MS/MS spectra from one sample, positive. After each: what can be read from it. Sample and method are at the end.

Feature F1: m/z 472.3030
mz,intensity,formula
134.0209,5,C5H5NNaO2+
134.9807,3,
135.0040,30,C5H4NaO3+
158.9610,3,
200.9578,4,
270.9761,5,
397.1937,3,
397.2762,9,C26H37O3+
398.2675,4,
454.2972,13,
470.3074,4,
470.4547,4,
472.3023,100,C26H43NNaO5+ (precursor)
ID: [M+Na]+ of C26H43NO5; a weak lead is glycodeoxycholic acid, CC(CCC(=O)NCC(=O)O)C1CCC2C3CCC4CC(O)CCC4(C)C3CC(O)C12C or something close to it. Likely class: Steroids and steroid derivatives. This scan alone may not settle the call. Confidence 0.70. Eluted at 11.2 min.
Structure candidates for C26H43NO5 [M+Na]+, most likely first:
glycodeoxycholic acid, CC(CCC(=O)NCC(=O)O)C1CCC2C3CCC4CC(O)CCC4(C)C3CC(O)C12C: 8%
Glycohyodeoxycholic acid, CC(CCC(=O)NCC(=O)O)C1CCC2C3CC(O)C4CC(O)CCC4(C)C3CCC12C: 5%
CC(CCC(=O)NCC(=O)O)C1CCC2C3C(O)CC4CCCCC4(C)C3CC(O)C12C (in silico): 4%
not listed: 83%

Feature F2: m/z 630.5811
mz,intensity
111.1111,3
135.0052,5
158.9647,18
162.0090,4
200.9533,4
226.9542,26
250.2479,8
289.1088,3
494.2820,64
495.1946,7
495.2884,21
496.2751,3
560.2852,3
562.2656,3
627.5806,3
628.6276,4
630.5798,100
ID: Tentative composition C39H77NNaO3+. This scan alone may not settle the call. Some main peaks are unassigned, so the spectrum may be mixed. Eluted at 11.0 min.

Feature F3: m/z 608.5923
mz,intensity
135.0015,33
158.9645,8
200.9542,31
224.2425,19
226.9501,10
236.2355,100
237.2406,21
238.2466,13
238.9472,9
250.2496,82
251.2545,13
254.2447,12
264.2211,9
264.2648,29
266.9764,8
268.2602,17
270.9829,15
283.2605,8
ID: Probably Cer 39:1;O2, C39H77NO3, as [M+H]+. Some main peaks are unassigned, so the spectrum may be mixed. Eluted at 11.1 min.

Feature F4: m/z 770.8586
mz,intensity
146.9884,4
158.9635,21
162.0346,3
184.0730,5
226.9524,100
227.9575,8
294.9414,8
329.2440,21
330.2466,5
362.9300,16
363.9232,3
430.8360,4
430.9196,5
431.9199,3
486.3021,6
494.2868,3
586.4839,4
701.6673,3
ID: Probably not a sample metabolite as such: salt cluster ion, C11H7O18F6Na10+. Confidence 0.90. Eluted at 11.9 min.

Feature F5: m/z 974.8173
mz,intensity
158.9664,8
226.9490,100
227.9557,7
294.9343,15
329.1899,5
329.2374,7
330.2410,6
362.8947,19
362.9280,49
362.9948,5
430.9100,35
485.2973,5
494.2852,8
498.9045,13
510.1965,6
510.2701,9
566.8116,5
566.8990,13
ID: Tentative composition C63H108NO6+. Some main peaks are unassigned, so the spectrum may be mixed. Eluted at 11.9 min.

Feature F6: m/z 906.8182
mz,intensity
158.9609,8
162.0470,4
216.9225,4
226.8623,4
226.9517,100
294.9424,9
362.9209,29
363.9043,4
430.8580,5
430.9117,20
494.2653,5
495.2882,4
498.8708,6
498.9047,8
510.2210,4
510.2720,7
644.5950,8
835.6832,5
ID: Probably not a sample metabolite as such: salt cluster ion, C13H13O26Na14+. This scan alone may not settle the call. Confidence 0.88. Eluted at 11.8 min.

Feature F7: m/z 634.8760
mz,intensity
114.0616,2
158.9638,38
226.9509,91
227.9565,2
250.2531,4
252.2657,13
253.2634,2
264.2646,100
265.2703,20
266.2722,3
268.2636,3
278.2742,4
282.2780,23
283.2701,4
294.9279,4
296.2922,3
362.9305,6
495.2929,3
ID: Likely inorganic or metal-containing ion. This scan alone may not settle the call. Confidence 0.78. Eluted at 12.1 min.

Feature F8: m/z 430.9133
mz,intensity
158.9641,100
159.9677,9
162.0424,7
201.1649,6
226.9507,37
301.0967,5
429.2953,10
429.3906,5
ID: Likely inorganic or metal-containing ion. Confidence 0.80. Eluted at 11.7 min.

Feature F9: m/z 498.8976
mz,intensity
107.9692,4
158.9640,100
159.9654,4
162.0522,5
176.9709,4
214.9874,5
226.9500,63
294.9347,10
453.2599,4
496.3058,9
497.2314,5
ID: Likely inorganic or metal-containing ion. Confidence 0.80. Eluted at 11.1 min.

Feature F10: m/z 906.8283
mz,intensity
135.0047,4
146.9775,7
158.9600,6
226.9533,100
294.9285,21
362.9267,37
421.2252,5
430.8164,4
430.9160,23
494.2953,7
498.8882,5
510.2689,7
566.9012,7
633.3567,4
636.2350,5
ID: Probably not a sample metabolite as such: salt cluster ion, C13H13O26Na14+. This scan alone may not settle the call. Confidence 0.87. Eluted at 11.4 min.

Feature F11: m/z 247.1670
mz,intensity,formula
107.0579,14,
120.0724,5,
124.0869,100,C6H10N3+
125.0819,5,C5H9N4+
148.0896,14,
149.1113,4,
165.1123,6,C8H13N4+
186.0997,6,
206.1368,6,
245.1613,7,
ID: Tentative composition C12H19N6+. This scan alone may not settle the call. Confidence 0.89. Eluted at 12.2 min.

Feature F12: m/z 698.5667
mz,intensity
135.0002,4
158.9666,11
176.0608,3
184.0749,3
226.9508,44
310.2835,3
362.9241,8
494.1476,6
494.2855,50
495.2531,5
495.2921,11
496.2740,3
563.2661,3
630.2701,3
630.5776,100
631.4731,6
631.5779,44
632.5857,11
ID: Likely inorganic or metal-containing ion. This scan alone may not settle the call. Confidence 0.78. Eluted at 11.1 min.

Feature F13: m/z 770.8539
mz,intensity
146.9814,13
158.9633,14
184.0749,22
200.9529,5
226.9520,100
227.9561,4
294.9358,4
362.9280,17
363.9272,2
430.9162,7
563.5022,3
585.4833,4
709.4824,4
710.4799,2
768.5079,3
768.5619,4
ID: Probably not a sample metabolite as such: salt cluster ion, C11H7O18F6Na10+. This scan alone may not settle the call. Confidence 0.87. Eluted at 12.3 min.

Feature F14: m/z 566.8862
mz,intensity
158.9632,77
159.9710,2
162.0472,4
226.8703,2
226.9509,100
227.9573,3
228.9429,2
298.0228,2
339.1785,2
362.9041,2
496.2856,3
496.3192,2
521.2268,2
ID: Likely inorganic or metal-containing ion. Confidence 0.80. Eluted at 11.9 min.

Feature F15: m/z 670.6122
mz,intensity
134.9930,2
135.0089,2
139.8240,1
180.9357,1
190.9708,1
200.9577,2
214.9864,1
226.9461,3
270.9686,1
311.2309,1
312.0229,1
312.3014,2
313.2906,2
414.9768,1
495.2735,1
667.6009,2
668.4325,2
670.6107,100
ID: Tentative composition C44H80NO3+. This scan alone may not settle the call. Eluted at 11.4 min.

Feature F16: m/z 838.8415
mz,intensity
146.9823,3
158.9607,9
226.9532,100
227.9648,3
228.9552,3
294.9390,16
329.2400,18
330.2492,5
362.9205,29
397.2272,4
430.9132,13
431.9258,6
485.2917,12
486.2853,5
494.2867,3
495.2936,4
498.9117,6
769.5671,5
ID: Probably not a sample metabolite as such: salt cluster ion, C12H8O20F6Na11+. Confidence 0.89. Eluted at 11.8 min.

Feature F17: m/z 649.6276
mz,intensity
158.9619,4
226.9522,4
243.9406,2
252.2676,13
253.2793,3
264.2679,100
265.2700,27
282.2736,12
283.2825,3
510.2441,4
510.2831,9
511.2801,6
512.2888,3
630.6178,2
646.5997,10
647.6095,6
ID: Tentatively the lipid Cer 42:2;O2 (C42H81NO3, [M+H]+). What was isolated is the M+1 isotope of that ion. Confidence 0.60. Eluted at 11.5 min.

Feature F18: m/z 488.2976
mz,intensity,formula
146.9524,2,
195.1605,2,
221.0644,3,
321.1251,3,
322.1460,2,
413.2076,3,
413.2650,15,C24H38NaO4+
414.2225,2,C22H33NNaO5+
415.2636,3,
421.2294,7,
422.2451,3,
431.2685,3,
470.2857,12,C26H41NNaO5+
471.1719,2,
471.2462,3,
471.2871,5,
488.2961,100,C26H43NNaO6+ (precursor)
ID: Tentative composition C26H43NNaO6+. Likely class: Steroids and steroid derivatives. Confidence 0.73. Eluted at 11.7 min.

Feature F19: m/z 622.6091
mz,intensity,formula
236.2359,5,C16H30N+
238.2413,2,
250.2489,15,
251.2458,3,
252.2658,13,
253.2653,2,
264.2664,100,C18H34N+
265.2671,14,
266.2763,3,
268.2640,4,
282.2744,19,
283.2774,4,
457.9956,2,
477.9842,2,
510.1887,2,
510.2747,12,
539.9925,6,
558.0082,2,
ID: Likely formula C40H79NO3 ([M+H]+, ion C40H80NO3+). Likely class: Sphingolipids. This scan alone may not settle the call. Confidence 0.93. Eluted at 11.6 min.

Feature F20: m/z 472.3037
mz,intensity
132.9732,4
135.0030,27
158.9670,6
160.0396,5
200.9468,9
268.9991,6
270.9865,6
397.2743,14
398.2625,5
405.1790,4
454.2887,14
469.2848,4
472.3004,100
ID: Composition C26H43NNaO5+; not identified further. Eluted at 11.8 min.

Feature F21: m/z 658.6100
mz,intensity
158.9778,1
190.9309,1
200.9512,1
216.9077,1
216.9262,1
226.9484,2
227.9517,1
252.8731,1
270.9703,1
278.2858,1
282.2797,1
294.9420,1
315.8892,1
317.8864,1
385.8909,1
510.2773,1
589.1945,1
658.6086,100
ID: Tentative composition C43H80NO3+. This scan alone may not settle the call. Eluted at 12.1 min.

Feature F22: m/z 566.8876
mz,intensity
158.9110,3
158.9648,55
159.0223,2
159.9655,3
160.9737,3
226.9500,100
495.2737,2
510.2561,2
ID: Likely inorganic or metal-containing ion. Confidence 0.80. Eluted at 11.4 min.

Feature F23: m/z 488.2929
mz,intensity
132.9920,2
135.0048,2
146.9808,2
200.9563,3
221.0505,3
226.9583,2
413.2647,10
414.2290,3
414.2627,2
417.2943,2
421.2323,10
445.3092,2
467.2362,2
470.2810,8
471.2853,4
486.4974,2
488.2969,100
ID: Composition C26H43NNaO6+; not identified further. This scan alone may not settle the call. Eluted at 11.2 min.

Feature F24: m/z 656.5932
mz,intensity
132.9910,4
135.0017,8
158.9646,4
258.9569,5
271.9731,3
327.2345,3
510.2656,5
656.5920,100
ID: Tentative composition C41H79NNaO3+. This ion alone may not settle the call. Eluted at 11.0 min.

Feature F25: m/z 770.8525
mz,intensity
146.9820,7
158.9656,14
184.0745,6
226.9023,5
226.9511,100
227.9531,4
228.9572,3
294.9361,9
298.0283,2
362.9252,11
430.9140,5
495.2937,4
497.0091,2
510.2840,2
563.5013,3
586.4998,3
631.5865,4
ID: Probably not a sample metabolite as such: salt cluster ion, C11H7O18F6Na10+. Confidence 0.90. Eluted at 11.3 min.

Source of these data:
Source given for the study: animalia
Mass spectrometer: maXis
Preparation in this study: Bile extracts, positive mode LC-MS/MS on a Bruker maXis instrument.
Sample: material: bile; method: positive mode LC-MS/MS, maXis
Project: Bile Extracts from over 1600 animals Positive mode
Tags: Bile Acids, Animals, Bile Salts
Repository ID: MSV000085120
